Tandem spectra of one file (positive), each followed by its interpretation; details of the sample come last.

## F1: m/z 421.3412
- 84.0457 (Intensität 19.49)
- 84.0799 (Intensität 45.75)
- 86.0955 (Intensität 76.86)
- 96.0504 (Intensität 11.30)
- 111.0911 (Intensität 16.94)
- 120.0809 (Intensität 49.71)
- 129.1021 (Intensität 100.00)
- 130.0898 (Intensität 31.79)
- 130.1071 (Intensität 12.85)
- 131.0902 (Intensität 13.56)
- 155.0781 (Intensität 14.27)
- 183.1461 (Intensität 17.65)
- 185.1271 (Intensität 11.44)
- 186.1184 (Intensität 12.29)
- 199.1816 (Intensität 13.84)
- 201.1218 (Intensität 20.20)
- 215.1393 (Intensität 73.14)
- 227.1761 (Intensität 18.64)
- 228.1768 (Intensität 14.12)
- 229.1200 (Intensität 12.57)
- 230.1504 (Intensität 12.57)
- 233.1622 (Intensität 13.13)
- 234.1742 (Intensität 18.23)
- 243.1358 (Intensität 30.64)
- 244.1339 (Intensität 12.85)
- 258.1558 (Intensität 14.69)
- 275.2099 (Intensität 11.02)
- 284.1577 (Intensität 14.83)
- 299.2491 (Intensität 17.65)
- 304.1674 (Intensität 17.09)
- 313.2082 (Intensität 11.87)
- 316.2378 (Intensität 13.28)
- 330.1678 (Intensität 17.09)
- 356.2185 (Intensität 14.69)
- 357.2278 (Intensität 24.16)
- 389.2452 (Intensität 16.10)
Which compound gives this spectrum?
Best ion formula, uncertain: C23H46N2NaO3+. Another ion of the same compound would help confirm this. Estimated probability 0.64. It comes off at 6.5 min.
Annotated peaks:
275.2099: C15H28N2NaO+
233.1622: C12H22N2NaO+
201.1218: C7H18N2NaO3+
185.1271: C9H17N2O2+
183.1461: C8H20N2NaO+
155.0781: C5H12N2NaO2+
129.1021: C6H13N2O+
120.0809: C8H10N+
111.0911: C6H11N2+
86.0955: C5H12N+
84.0799: C5H10N+

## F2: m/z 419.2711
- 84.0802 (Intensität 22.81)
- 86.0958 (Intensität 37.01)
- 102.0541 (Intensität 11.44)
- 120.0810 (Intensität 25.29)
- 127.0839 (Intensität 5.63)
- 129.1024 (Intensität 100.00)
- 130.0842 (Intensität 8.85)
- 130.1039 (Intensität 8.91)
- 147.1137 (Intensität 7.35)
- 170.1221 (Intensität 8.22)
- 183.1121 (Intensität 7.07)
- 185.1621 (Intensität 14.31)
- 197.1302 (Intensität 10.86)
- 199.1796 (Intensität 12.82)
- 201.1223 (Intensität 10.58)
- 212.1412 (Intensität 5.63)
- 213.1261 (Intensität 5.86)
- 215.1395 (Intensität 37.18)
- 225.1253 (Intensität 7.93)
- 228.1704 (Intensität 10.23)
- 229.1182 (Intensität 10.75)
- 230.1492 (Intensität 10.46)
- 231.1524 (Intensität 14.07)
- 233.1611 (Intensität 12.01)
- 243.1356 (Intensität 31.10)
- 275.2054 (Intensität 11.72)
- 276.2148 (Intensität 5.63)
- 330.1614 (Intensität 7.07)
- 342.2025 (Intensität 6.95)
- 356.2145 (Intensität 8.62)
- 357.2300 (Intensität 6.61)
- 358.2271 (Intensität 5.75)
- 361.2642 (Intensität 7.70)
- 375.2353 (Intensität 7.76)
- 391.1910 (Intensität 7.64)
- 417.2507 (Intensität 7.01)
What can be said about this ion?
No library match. No confident formula. Fragments with one fitting formula: 129.1024 C6H13N2O+, 120.0810 C8H10N+, 102.0541 C4H8NO2+, 86.0958 C5H12N+, 84.0802 C5H10N+. Possible markers: 120.0810 (phenylalanine immonium), 86.0958 (leucine or isoleucine immonium), 84.0802 (lysine or pipecolate immonium). It comes off at 6.2 min.

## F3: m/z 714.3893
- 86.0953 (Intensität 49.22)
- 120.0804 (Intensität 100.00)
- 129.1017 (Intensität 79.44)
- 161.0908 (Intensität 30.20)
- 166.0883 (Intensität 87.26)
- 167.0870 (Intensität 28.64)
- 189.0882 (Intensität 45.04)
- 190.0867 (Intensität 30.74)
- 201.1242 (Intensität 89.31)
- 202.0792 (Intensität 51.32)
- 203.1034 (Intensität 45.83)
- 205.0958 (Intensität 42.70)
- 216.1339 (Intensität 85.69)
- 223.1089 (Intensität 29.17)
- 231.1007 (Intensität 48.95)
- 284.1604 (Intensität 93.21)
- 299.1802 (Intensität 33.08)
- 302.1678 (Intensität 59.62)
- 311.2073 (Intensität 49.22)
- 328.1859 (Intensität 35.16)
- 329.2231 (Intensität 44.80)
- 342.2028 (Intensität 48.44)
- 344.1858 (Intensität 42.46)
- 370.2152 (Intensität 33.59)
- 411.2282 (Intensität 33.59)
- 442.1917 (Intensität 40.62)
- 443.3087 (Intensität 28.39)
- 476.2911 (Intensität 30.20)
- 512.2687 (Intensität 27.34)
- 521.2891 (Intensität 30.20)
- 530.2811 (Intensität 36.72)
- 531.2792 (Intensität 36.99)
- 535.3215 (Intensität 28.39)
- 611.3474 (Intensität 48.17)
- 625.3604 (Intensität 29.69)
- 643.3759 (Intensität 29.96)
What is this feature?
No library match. No confident formula. Fragments with one fitting formula: 120.0804 C8H10N+, 86.0953 C5H12N+. Possible markers: 120.0804 (phenylalanine immonium), 86.0953 (leucine or isoleucine immonium). It comes off at 6.2 min.

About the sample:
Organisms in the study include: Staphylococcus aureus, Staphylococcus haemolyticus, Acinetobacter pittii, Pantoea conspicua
MS platform: maXis
Extract: 50% methanol
Material: bacterial isolate extract
Method: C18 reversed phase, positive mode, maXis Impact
Title: Metabolome vs Metagenome Project
